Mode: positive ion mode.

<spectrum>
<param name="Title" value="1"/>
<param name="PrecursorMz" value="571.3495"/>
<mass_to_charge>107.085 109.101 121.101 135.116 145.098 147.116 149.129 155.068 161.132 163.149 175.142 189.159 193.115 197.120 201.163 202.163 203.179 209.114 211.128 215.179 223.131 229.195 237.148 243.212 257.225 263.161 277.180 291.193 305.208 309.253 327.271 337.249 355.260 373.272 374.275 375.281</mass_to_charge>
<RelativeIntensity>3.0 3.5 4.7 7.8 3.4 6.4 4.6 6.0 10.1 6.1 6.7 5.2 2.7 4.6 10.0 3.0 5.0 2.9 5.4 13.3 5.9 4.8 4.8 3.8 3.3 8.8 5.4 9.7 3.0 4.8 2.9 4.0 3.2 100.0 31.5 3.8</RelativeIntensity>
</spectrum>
Best ion formula, uncertain: C30H51O10+. This spectrum alone may not be enough to confirm it. Estimated probability 0.63. It comes off at 4.1 min.

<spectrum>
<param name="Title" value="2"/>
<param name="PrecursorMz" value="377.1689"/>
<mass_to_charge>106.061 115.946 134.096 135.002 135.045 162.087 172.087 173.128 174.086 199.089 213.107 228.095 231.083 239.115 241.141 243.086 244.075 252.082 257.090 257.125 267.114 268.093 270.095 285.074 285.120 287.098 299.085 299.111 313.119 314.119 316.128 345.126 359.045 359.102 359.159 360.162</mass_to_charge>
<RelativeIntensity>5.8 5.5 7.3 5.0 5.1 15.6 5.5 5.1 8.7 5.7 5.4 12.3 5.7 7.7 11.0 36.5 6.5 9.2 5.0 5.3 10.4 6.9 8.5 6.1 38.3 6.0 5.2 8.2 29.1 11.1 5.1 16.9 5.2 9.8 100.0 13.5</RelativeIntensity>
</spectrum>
Losses from the precursor: H2O to 359.159. Formula candidates: C17H26N2NaO6+ 0.15. It comes off at 2.7 min.

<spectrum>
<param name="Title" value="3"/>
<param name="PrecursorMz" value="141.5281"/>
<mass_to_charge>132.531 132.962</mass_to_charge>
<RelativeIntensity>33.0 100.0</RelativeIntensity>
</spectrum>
Likely inorganic or metal-containing ion. A better scan would help confirm this. Estimated probability 0.78. It comes off at 3.1 min.

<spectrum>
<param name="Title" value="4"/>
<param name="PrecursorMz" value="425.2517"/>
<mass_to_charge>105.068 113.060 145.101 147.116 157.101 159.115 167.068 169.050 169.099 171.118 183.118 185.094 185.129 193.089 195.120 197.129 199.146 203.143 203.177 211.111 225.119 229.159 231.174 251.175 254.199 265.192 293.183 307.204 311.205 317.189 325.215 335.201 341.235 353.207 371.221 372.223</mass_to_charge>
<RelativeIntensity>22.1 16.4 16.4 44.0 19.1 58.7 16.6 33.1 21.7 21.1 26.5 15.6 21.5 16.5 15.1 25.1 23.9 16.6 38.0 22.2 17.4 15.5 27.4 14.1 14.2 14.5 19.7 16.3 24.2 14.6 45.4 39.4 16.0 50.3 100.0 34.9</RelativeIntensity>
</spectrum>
Losses from the precursor: 3 H2O to 371.221. Fragment formulas: 371.221 C23H31O4+, 159.115 C12H15+. Best ion formula, uncertain: C23H37O7+. Estimated probability 0.56. It comes off at 4.1 min.

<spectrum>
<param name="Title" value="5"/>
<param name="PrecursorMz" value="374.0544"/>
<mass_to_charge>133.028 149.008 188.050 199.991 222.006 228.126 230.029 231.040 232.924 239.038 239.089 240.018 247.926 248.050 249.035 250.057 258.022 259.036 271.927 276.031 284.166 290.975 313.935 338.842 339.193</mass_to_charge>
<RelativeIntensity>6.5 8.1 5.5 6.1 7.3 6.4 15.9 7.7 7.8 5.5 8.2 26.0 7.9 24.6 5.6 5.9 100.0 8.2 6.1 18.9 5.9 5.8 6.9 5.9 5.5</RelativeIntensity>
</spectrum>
Formula candidates: C14H16NO9S+ 0.14. It comes off at 1.5 min.

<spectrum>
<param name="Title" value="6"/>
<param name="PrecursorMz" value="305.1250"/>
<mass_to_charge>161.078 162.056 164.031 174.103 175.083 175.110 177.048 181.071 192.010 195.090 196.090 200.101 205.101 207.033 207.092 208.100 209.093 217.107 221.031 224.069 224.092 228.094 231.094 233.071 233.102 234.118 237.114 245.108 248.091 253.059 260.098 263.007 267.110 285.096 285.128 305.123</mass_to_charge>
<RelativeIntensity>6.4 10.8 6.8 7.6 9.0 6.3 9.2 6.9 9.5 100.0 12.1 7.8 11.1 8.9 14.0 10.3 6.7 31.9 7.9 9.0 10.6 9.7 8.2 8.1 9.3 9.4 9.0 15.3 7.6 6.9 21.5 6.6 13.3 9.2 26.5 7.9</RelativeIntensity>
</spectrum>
Best ion formula, uncertain: C14H17N4O4+. A better scan would help confirm this. Estimated probability 0.61. It comes off at 3.1 min.

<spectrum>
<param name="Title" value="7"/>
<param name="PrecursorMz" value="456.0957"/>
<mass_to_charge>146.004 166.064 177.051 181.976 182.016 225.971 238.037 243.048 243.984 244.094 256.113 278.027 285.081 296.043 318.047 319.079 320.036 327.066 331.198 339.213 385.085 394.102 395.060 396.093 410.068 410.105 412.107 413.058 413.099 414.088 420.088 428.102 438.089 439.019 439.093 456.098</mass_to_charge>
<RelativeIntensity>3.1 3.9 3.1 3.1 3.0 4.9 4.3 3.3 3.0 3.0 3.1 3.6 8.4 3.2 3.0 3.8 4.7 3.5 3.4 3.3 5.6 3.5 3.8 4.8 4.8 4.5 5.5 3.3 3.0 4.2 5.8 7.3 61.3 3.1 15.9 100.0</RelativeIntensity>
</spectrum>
Losses from the precursor: CO to 428.102. It comes off at 3.0 min.

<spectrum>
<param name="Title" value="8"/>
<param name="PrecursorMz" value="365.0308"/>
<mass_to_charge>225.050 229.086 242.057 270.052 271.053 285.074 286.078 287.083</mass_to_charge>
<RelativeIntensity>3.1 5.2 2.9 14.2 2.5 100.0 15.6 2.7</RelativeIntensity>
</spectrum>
Losses from the precursor: SO3 to 285.074. C16H13O8S+; most likely C16H12O8S as [M+H]+. No structure assigned. Estimated probability 0.86. It comes off at 3.5 min.

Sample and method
Source given for the study: animalia
Acquired on: maXis
Preparation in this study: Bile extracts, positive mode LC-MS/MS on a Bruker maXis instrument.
Method: positive mode LC-MS/MS, maXis
Material: bile
Project: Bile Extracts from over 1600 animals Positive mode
